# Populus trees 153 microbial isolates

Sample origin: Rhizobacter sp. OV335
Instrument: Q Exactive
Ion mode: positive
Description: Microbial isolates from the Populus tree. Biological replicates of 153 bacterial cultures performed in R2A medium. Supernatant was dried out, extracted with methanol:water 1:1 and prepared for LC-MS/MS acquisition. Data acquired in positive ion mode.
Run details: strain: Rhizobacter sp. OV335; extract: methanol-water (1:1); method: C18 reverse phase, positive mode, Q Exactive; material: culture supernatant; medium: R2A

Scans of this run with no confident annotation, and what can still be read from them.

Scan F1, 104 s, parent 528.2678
strong (>30%): 156.0771 [C6H10N3O2+] 366.2143 [C17H28N5O4+]
medium (5-30%): 110.0715 [C5H8N3+] 214.1078 [C10H16NO4+] 224.0923 229.1553 [C11H21N2O3+] 235.1446 [C13H19N2O2+] 269.1613 [C12H21N4O3+] 291.1708 [C16H23N2O3+] 309.1814 [C16H25N2O4+] 327.1923 [C16H27N2O5+] 337.1764 [C17H25N2O5+] 367.2174 377.1825 408.1751 408.2250 [C19H30N5O5+] 415.1944 [C18H29N3O8+•] 444.2252 [C22H30N5O5+ loss of CH8O4] 456.2250 474.2357 [C23H32N5O6+ loss of 3 H2O] 492.2462 [C23H34N5O7+ loss of 2 H2O]
weak (<5%): 293.1612 [C14H21N4O3+]
Call: Ion C23H38N5O9+, likely [M+H]+ of C23H37N5O9; structure open.

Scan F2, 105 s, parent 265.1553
strong (>30%): 120.0810 166.0865 [C9H12NO2+ loss of C5H9NO]
medium (5-30%): 167.0898 219.1496 [C13H19N2O+ loss of CH2O2] 265.1552 [precursor]
weak (<5%): 121.0843 156.0771
Call: [M+H]+ of C14H20N2O3; a weak lead is 2-(5-aminopentanoylamino)-3-phenylpropanoic acid, NCCCCC(=O)NC(Cc1ccccc1)C(=O)O or something close to it. Likely class: Carboxylic acids and derivatives.
Possible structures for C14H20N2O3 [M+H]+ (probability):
  2-(5-aminopentanoylamino)-3-phenylpropanoic acid, NCCCCC(=O)NC(Cc1ccccc1)C(=O)O (0.13)
  2-(4-aminopentanoylamino)-3-phenylpropanoic acid, CC(N)CCC(=O)NC(Cc1ccccc1)C(=O)O (0.11)
  2-[(4-amino-2-methylbutanoyl)amino]-3-phenylpropanoic acid, CC(CCN)C(=O)NC(Cc1ccccc1)C(=O)O (0.04)
  something else (0.72)

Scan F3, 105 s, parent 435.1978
strong (>30%): 168.1022 [C9H14NO2+] 189.0760 [C8H13O5+] 242.1390 [C12H20NO4+]
medium (5-30%): 102.0551 [C4H8NO2+] 110.0715 115.0392 [C5H7O3+] 129.1024 130.0500 [C5H8NO3+] 147.0766 [C5H11N2O3+] 148.0606 [C5H10NO4+] 186.1128 [C9H16NO3+] 190.0793 196.0971 [C10H14NO3+] 213.1601 [C11H21N2O2+] 214.1075 [C10H16NO4+] 225.1237 [C11H17N2O3+] 243.1434 260.1497 [C12H22NO5+] 288.1447 [C13H22NO6+] 299.1606 [C14H23N2O5+] 343.1508 [C15H23N2O7+ loss of C3H8O3]
weak (<5%): 226.1277
Call: Ion C18H31N2O10+, likely [M+H]+ of C18H30N2O10; structure open.

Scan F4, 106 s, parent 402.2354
strong (>30%): 175.1192 [C6H15N4O2+] 288.2035 [C12H26N5O3+] 402.2354 [precursor]
medium (5-30%): 110.0714 [C5H8N3+] 129.1024 158.0927 [C6H12N3O2+] 228.1235 [C11H18NO4+] 289.2071
weak (<5%): 112.0870 116.0708 136.0760 156.1134 200.1031 200.1284 [C10H18NO3+] 211.1081 229.1550 254.1142 271.1406 271.1769 [C12H23N4O3+] 289.1510 366.0979
Call: Ion formula probably C17H32N5O6+. This scan alone may not settle the call.

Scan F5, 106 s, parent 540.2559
strong (>30%): 456.2136 [C24H30N3O6+ loss of CH8O4] 504.2348 [C25H34N3O8+ loss of 2 H2O]
medium (5-30%): 215.1394 [C10H19N2O3+] 216.1235 [C10H18NO4+] 247.1444 [C14H19N2O2+] 275.1393 [C15H19N2O3+] 277.1550 [C15H21N2O3+] 279.1343 [C14H19N2O4+] 280.1185 [C14H18NO5+] 295.1657 [C15H23N2O4+] 311.1395 313.1553 [C18H21N2O3+] 341.1507 359.1605 [C19H23N2O5+] 378.2021 [C19H28N3O5+] 457.2169 486.2243 [C25H32N3O7+ loss of 3 H2O] 505.2379
weak (<5%): 180.1022 [C10H14NO2+] 405.1662 [C20H25N2O7+] 487.2272 522.2461 [C25H36N3O9+ loss of H2O]
Call: Ion formula probably C25H38N3O10+.

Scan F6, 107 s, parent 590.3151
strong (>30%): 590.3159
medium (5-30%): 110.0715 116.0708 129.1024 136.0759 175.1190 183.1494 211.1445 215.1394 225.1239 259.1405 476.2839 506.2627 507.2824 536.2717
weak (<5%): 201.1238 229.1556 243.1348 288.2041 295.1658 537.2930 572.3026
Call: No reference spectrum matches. Formula: undetermined. Small ions: 136.0759 C8H10NO+, 116.0708 C5H10NO2+, 110.0715 C5H8N3+.

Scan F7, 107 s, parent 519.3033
strong (>30%): 357.2502 [C17H33N4O4+] 381.2502 [C19H33N4O4+] 436.2085 447.2607 465.2714 [C23H37N4O6+ loss of 3 H2O] 483.2818 [C23H39N4O7+ loss of 2 H2O] 484.2297
medium (5-30%): 129.1024 147.1130 [C6H15N2O2+] 183.1495 [C10H19N2O+] 211.1444 [C11H19N2O2+] 214.1077 [C10H16NO4+] 225.1239 [C11H17N2O3+] 255.1343 [C12H19N2O4+] 317.1134 355.2345 [C17H31N4O4+] 358.1978 [C16H28N3O6+] 435.2606 448.2086 466.2197 466.2742 501.2926 [C23H41N4O8+ loss of H2O]
Call: Ion C23H43N4O9+, likely [M+H]+ of C23H42N4O9; structure open.

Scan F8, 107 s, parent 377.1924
strong (>30%): 112.0758 [C6H10NO+] 215.1393 [C10H19N2O3+] 257.1499 [C12H21N2O4+] 341.1711 [C16H25N2O6+ loss of 2 H2O]
medium (5-30%): 189.0759 [C8H13O5+] 242.1390 [C12H20NO4+] 258.1535 279.1342 [C14H19N2O4+ loss of C2H10O4] 342.1746 359.1816 [C16H27N2O7+ loss of H2O]
weak (<5%): 168.1021 196.0970 [C10H14NO3+] 211.1443 [C11H19N2O2+] 214.1076 216.1431 232.1183 [C10H18NO5+] 233.1291 239.1393 293.1497 323.1606 377.1923 [precursor]
Call: Ion C16H29N2O8+, likely [M+H]+ of C16H28N2O8; structure open.

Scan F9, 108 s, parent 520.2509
strong (>30%): 436.2085 [C21H30N3O7+ loss of CH8O4] 484.2298 [C22H34N3O9+ loss of 2 H2O]
medium (5-30%): 129.1024 147.1130 [C6H15N2O2+] 214.1078 [C10H16NO4+] 215.1394 [C10H19N2O3+] 225.1237 [C11H17N2O3+] 227.1030 [C10H15N2O4+] 232.1186 [C10H18NO5+] 317.1137 339.1556 [C16H23N2O6+] 357.2504 358.1977 [C16H28N3O6+] 358.2539 381.2504 [C21H35NO5+•] 437.2122 447.2607 448.2085 [C22H30N3O7+ loss of H8O4] 465.2715 466.2193 [C22H32N3O8+ loss of 3 H2O] 466.2730 485.2332
Call: Ion formula probably C22H38N3O11+.

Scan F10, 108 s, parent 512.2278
strong (>30%): 173.1288 [C8H17N2O2+] 201.1236 [C9H17N2O3+] 215.1395 [C10H19N2O3+] 243.1344 [C11H19N2O4+]
medium (5-30%): 110.0714 [C5H8N3+] 116.0708 [C5H10NO2+] 129.1024 150.0586 [C5H12NO2S+] 156.0771 [C6H10N3O2+] 197.1287 [C10H17N2O2+] 216.1430 224.1032 [C10H14N3O3+] 225.1237 [C11H17N2O3+] 249.1270 251.1396 [C13H19N2O3+] 252.0984 [C11H14N3O4+] 255.1343 [C12H19N2O4+] 279.1341 [C14H19N2O4+] 281.1501 [C14H21N2O4+] 287.1065 [C12H19N2O4S+] 299.1606 [C14H23N2O5+]
weak (<5%): 234.0879 [C11H12N3O3+]
Call: Ion C20H38N3O10S+, likely [M+H]+ of C20H37N3O10S; structure open.

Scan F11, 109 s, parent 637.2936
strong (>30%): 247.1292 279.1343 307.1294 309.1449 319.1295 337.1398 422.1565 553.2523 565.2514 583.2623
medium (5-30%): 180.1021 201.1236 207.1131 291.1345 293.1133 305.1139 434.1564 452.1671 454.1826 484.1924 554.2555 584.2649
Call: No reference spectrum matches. Formula: undetermined. Neutral losses: 3 H2O to 583.2623.

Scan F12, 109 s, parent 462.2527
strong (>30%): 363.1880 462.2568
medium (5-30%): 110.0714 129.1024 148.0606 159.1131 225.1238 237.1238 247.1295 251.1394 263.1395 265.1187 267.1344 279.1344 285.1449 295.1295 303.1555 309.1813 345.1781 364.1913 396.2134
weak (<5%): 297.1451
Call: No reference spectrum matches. Formula: undetermined. Small ions: 159.1131 C7H15N2O2+, 148.0606 C5H10NO4+, 110.0714 C5H8N3+.

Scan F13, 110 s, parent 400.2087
strong (>30%): 241.1552 [C12H21N2O3+] 286.1514 [C13H22N2O5+•]
medium (5-30%): 110.0715 [C5H8N3+] 129.1024 130.0864 [C6H12NO2+] 132.1022 [C6H14NO2+] 164.1073 [C10H14NO+] 179.1182 [C10H15N2O+] 180.1022 [C10H14NO2+] 182.1179 [C10H16NO2+] 195.1495 [C11H19N2O+] 224.0921 [C11H14NO4+] 225.1238 [C11H17N2O3+] 229.1550 [C11H21N2O3+] 243.1344 [C11H19N2O4+] 251.1142 268.1411 [C13H20N2O4+•] 279.1322 287.1553 338.2079 [C17H28N3O4+ loss of CH2O3] 356.2181 [C17H30N3O5+ loss of CO2] 400.2104 [precursor]
Call: Ion formula probably C18H30N3O7+.

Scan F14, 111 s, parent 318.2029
strong (>30%): 159.1129 [C7H15N2O2+] 173.1286 [C8H17N2O2+]
medium (5-30%): 187.1078 [C8H15N2O3+] 201.1234 [C9H17N2O3+]
weak (<5%): 114.0914 132.1020 [C6H14NO2+] 160.1161 174.1319 231.1705
Call: Ion C14H28N3O5+, likely [M+H]+ of C14H27N3O5; structure open. Likely class: Carboxylic acids and derivatives.
Possible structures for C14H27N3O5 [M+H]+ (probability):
  Ser-Val-Leu, CC(C)CC(NC(=O)C(NC(=O)C(N)CO)C(C)C)C(=O)O (0.25)
  Ser-Val-Ile, CCC(C)C(NC(=O)C(NC(=O)C(N)CO)C(C)C)C(=O)O (0.12)
  something else (0.63)

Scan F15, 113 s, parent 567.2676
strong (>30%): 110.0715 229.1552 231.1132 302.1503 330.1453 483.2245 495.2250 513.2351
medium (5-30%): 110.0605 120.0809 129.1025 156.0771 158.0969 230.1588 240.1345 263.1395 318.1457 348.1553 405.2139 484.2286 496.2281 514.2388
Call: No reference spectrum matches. Formula: undetermined. Neutral losses: 3 H2O to 513.2351, C6H10O5 to 405.2139. Small ions: 158.0969 C11H12N+, 156.0771 C6H10N3O2+, 110.0715 C5H8N3+, 110.0605 C6H8NO+.
